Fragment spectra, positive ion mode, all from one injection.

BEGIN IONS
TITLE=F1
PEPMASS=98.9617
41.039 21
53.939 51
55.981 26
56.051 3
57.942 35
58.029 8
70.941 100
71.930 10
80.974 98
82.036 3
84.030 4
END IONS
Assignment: Likely inorganic or metal-containing ion. Estimated probability 0.80.

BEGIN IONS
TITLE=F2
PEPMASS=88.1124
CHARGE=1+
41.039 30 C3H5+ (loss of C2H9N)
42.034 4
43.055 69 C3H7+ (loss of C2H7N)
44.050 9 C2H6N+ (loss of C3H8)
45.034 3
46.066 100 C2H8N+ (loss of C3H6)
55.956 5
58.065 5 C3H8N+ (loss of C2H6)
59.930 7
60.081 8 C3H10N+ (loss of C2H4)
70.066 3
88.112 10 precursor
END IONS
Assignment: Likely formula C5H13N ([M+H]+, ion C5H14N+). Likely class: Organonitrogen compounds. Estimated probability 0.89.
Structure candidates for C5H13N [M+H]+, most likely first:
  N-ethylpropan-1-amine, CCCNCC: 0.16
  N,N-dimethylpropan-1-amine, CCCN(C)C: 0.08
  N-ethylpropan-2-amine, CCNC(C)C: 0.04
  methanidyl-methyl-propan-2-ylazanium, [CH2-][NH+](C)C(C)C: 0.03
  not listed: 0.69

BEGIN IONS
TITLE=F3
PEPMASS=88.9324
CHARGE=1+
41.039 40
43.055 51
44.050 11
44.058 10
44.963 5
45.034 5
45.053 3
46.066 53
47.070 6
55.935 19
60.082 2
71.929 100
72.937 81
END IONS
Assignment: Probably not a sample metabolite as such: iron adduct ion, FeHO2+. Estimated probability 0.97.

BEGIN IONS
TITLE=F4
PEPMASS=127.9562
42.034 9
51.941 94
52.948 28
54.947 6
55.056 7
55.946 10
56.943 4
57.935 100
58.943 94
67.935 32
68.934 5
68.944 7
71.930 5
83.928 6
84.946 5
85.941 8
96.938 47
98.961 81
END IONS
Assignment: Likely inorganic or metal-containing ion. Estimated probability 0.80.

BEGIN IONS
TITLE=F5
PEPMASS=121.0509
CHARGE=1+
43.029 2
52.019 9 C3H2N+ (loss of C2H3N3)
64.927 2
64.978 1
67.029 16 C3H3N2+ (loss of C2H2N2)
94.040 65 C4H4N3+ (loss of HCN)
121.051 100 precursor
END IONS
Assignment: [M+H]+ of C5H4N4, probably Purine, c1ncc2nc[nH]c2n1. Estimated probability 0.86.
Structure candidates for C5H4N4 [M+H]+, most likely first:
  Purine, c1ncc2nc[nH]c2n1: 0.86
  not listed: 0.14

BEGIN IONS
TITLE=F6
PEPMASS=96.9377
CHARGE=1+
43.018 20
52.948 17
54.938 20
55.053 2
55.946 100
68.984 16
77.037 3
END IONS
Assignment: Likely inorganic or metal-containing ion. Estimated probability 0.80.

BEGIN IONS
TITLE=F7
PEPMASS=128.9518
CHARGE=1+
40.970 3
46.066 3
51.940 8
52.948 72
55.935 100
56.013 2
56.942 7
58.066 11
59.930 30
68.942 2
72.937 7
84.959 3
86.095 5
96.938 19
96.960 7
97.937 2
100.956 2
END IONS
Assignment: Likely inorganic or metal-containing ion. Estimated probability 0.80.

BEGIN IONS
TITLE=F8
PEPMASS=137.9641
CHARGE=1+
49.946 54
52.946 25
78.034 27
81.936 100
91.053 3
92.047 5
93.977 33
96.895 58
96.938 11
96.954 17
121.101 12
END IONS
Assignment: Likely inorganic or metal-containing ion. Estimated probability 0.80.

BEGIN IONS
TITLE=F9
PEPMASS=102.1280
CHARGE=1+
41.038 4
44.050 12 C2H6N+ (loss of C4H10)
46.030 4
46.066 35 C2H8N+ (loss of C4H8)
56.942 2
57.069 4
58.066 100 C3H8N+ (loss of C3H8)
69.983 3
72.081 17 C4H10N+ (loss of C2H6)
73.937 5
74.061 3
74.097 46 C4H12N+ (loss of C2H4)
84.937 2
102.127 27 precursor
END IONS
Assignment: [M+H]+ of C6H15N, probably Triethylamine, CCN(CC)CC. Estimated probability 0.80.
Structure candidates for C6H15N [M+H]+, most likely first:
  Triethylamine, CCN(CC)CC: 0.80
  not listed: 0.20

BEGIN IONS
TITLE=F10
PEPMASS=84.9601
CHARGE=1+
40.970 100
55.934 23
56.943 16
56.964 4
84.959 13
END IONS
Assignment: Likely inorganic or metal-containing ion. Estimated probability 0.80.

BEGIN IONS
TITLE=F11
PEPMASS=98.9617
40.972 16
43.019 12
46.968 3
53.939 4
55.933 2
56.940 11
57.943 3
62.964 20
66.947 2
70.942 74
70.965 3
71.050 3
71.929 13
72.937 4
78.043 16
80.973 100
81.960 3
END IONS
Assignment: Likely inorganic or metal-containing ion. Estimated probability 0.80.

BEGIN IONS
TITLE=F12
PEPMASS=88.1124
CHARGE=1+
41.039 35 C3H5+ (loss of C2H9N)
42.034 4
43.055 39 C3H7+ (loss of C2H7N)
44.050 13 C2H6N+ (loss of C3H8)
46.066 100 C2H8N+ (loss of C3H6)
55.935 10
59.931 3
60.081 7 C3H10N+ (loss of C2H4)
77.941 2
88.112 9 precursor
END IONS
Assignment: Likely formula C5H13N ([M+H]+, ion C5H14N+). Estimated probability 0.89.
Structure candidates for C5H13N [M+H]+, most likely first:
  N-ethylpropan-1-amine, CCCNCC: 0.16
  N,N-dimethylpropan-1-amine, CCCN(C)C: 0.08
  N-ethylpropan-2-amine, CCNC(C)C: 0.04
  methanidyl-methyl-propan-2-ylazanium, [CH2-][NH+](C)C(C)C: 0.03
  not listed: 0.69

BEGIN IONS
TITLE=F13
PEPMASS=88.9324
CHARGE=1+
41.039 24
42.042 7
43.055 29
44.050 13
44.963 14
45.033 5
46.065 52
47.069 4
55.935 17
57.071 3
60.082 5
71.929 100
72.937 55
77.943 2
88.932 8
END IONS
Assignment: Probably not a sample metabolite as such: iron adduct ion, FeHO2+. Estimated probability 0.97.

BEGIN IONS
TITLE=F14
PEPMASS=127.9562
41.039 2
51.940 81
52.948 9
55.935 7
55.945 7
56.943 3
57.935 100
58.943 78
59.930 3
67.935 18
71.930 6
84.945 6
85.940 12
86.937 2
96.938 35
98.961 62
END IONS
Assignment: Likely inorganic or metal-containing ion. Estimated probability 0.80.

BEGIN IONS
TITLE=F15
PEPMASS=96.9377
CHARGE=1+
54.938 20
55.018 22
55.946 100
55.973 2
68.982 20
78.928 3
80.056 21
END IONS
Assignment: Likely inorganic or metal-containing ion. Estimated probability 0.80.

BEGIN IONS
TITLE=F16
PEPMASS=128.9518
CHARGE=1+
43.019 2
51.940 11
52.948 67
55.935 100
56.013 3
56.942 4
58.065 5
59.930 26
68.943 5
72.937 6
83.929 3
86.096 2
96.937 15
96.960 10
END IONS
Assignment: Likely inorganic or metal-containing ion. Estimated probability 0.80.

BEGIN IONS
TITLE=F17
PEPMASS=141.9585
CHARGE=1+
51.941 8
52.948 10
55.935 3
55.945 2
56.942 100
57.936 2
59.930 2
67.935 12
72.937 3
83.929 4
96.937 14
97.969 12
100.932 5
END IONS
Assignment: Likely inorganic or metal-containing ion. Estimated probability 0.80.

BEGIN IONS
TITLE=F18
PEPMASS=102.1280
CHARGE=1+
41.038 6 C3H5+ (loss of C3H11N)
44.050 25 C2H6N+ (loss of C4H10)
46.029 8
46.066 46 C2H8N+ (loss of C4H8)
52.940 2
55.935 2
55.957 2
57.072 7
57.934 7
58.065 100 C3H8N+ (loss of C3H8)
59.072 2
72.081 18 C4H10N+ (loss of C2H6)
72.938 8
73.938 11
74.097 63 C4H12N+ (loss of C2H4)
102.127 53 precursor
END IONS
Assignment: [M+H]+ of C6H15N, probably Triethylamine, CCN(CC)CC. Estimated probability 0.80.
Structure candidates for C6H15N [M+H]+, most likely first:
  Triethylamine, CCN(CC)CC: 0.80
  not listed: 0.20

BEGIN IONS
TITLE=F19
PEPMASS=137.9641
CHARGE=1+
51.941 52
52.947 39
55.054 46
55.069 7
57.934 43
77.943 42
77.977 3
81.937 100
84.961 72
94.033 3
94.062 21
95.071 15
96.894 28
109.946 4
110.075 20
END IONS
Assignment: Likely inorganic or metal-containing ion. Estimated probability 0.65.

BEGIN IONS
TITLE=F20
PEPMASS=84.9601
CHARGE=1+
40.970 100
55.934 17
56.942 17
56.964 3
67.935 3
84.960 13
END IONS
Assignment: Likely inorganic or metal-containing ion. Estimated probability 0.80.

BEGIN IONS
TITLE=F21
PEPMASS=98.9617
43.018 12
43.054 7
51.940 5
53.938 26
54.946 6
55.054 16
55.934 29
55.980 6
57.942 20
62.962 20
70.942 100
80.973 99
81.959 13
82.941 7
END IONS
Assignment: Likely inorganic or metal-containing ion. Estimated probability 0.80.

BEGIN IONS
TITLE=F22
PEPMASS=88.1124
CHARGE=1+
41.039 36 C3H5+ (loss of C2H9N)
43.055 48 C3H7+ (loss of C2H7N)
44.050 9 C2H6N+ (loss of C3H8)
46.066 100 C2H8N+ (loss of C3H6)
55.935 5
55.958 3
58.066 6
59.930 2
60.082 9
72.937 3
88.112 8 precursor
END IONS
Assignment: Likely formula C5H13N ([M+H]+, ion C5H14N+). Estimated probability 0.89.
Structure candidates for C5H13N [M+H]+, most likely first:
  N-ethylpropan-1-amine, CCCNCC: 0.16
  N,N-dimethylpropan-1-amine, CCCN(C)C: 0.08
  N-ethylpropan-2-amine, CCNC(C)C: 0.04
  methanidyl-methyl-propan-2-ylazanium, [CH2-][NH+](C)C(C)C: 0.03
  not listed: 0.69

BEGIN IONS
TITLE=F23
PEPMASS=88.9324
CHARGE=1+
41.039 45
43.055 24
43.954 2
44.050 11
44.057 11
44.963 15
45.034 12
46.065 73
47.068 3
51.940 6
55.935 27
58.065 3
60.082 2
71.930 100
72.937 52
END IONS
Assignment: Probably not a sample metabolite as such: iron adduct ion, FeHO2+. Estimated probability 0.97.

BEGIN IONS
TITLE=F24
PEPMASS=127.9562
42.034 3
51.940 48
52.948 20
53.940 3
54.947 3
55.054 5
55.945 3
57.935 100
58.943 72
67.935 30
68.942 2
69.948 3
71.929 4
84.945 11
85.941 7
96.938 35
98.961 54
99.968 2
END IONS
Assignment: Likely inorganic or metal-containing ion. Estimated probability 0.80.

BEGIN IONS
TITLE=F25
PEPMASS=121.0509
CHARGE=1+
43.029 4
52.018 4 C3H2N+ (loss of C2H3N3)
59.929 2
65.038 2
67.029 23 C3H3N2+ (loss of C2H2N2)
92.900 2
94.040 63 C4H4N3+ (loss of HCN)
121.051 100 precursor
END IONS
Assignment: [M+H]+ of C5H4N4, probably Purine, c1ncc2nc[nH]c2n1. Estimated probability 0.86.
Structure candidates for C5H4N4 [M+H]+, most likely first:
  Purine, c1ncc2nc[nH]c2n1: 0.86
  not listed: 0.14

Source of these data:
Species: Homo sapiens
Mass spectrometer: 6545 Q-TOF LC/MS
Sample: dose: 05 uL injection
Study: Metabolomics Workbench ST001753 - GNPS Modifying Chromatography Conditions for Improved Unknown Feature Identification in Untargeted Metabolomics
